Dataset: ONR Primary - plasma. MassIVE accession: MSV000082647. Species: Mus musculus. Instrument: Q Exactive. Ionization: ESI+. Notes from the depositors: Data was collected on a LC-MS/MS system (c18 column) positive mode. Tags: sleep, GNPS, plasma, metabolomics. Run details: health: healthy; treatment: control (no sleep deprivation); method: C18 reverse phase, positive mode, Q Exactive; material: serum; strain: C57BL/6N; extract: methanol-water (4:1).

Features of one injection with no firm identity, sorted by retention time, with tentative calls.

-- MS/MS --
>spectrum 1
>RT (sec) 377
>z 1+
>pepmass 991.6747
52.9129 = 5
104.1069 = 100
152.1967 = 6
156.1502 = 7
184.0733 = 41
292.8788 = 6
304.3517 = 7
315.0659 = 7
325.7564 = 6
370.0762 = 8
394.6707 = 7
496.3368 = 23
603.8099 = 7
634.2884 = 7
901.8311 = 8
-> Probably LPC 16:0, C24H50NO7P, as [2M+H]+. This ion alone may not settle the call.
Peaks: 184.0733 C5H15NO4P+; 104.1069 C5H14NO+

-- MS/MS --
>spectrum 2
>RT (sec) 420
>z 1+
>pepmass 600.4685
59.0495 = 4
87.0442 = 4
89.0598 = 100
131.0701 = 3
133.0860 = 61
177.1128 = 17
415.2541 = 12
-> Likely Polidocanol, CCCCCCCCCCCCOCCOCCOCCOCCOCCOCCOCCOCCOCCO or a close isomer (C30H62O10, [M+NH4]+). Likely class: Organooxygen compounds.
Ranked candidates for C30H62O10 [M+NH4]+: Polidocanol, CCCCCCCCCCCCOCCOCCOCCOCCOCCOCCOCCOCCOCCO: 0.85; none of these: 0.15
Peaks: 415.2541 C18H39O10+; 177.1128 C8H17O4+; 133.0860 C6H13O3+; 89.0598 C4H9O2+

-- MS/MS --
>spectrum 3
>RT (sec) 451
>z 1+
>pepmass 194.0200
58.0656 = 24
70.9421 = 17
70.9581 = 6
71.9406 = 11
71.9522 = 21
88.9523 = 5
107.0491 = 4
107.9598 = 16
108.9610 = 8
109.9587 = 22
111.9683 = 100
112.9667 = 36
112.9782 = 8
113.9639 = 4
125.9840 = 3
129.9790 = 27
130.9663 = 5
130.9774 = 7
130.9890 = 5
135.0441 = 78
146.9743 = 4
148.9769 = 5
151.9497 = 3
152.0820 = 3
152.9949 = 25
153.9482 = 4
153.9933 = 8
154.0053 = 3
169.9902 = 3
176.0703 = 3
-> Reads as inorganic or metal-containing ion.

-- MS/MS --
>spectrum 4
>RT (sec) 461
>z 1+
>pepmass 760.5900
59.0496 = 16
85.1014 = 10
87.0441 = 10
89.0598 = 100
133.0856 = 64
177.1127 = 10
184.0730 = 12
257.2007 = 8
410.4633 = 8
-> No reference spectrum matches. No formula scored well. Small ions: 89.0598 C4H9O2+, 87.0441 C4H7O2+, 85.1014 C6H13+, 59.0496 C3H7O+. Commonly read as 89.0598 (polyethylene glycol unit), though other structures fit.

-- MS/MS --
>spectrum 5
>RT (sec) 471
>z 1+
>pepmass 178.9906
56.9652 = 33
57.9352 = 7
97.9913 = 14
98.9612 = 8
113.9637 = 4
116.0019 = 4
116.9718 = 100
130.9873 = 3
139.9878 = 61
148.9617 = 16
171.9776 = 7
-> Reads as inorganic or metal-containing ion.

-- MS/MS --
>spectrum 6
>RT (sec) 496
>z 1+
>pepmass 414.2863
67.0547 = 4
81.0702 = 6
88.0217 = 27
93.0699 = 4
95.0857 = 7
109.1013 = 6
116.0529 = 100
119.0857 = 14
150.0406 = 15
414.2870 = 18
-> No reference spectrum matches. Candidate ion formulas, none certain: C23H44NOS2+ 0.18. Small ions: 119.0857 C9H11+, 109.1013 C8H13+, 95.0857 C7H11+, 81.0702 C6H9+.

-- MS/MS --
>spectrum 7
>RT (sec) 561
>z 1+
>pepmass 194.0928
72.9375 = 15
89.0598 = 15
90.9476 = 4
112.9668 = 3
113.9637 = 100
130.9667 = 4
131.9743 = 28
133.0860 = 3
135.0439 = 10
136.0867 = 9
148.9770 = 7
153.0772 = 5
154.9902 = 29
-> Best ion formula, uncertain: C9H12N3O2+. This ion alone may not settle the call. Much of the strong signal is not assigned to this ion.

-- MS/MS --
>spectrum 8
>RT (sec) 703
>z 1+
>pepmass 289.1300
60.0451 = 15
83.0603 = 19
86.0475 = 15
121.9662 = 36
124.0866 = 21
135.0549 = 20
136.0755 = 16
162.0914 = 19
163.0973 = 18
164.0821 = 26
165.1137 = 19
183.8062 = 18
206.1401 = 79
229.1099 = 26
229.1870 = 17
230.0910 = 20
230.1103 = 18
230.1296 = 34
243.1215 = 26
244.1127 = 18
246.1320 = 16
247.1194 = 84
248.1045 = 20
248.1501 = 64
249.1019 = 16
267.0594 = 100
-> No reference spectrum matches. No formula scored well. Losses from the precursor: C2H2O to 247.1194, C2H4O2 to 229.1099. Small ions: 165.1137 C8H13N4+, 136.0755 C8H10NO+, 124.0866 C6H10N3+, 83.0603 C4H7N2+. Commonly read as 136.0755 (tyrosine immonium), though other structures fit.

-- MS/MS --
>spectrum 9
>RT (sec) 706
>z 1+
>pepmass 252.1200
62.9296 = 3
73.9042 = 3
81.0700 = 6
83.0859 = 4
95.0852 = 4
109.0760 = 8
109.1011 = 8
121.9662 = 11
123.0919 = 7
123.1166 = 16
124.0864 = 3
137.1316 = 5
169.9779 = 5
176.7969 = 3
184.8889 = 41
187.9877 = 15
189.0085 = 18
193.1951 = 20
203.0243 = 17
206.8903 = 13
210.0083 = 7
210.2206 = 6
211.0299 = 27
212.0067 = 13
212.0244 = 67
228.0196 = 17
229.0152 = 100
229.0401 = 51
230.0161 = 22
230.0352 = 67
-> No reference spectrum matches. No formula scored well. Small ions: 123.1166 C9H15+, 109.1011 C8H13+, 109.0760 C6H9N2+, 81.0700 C6H9+.
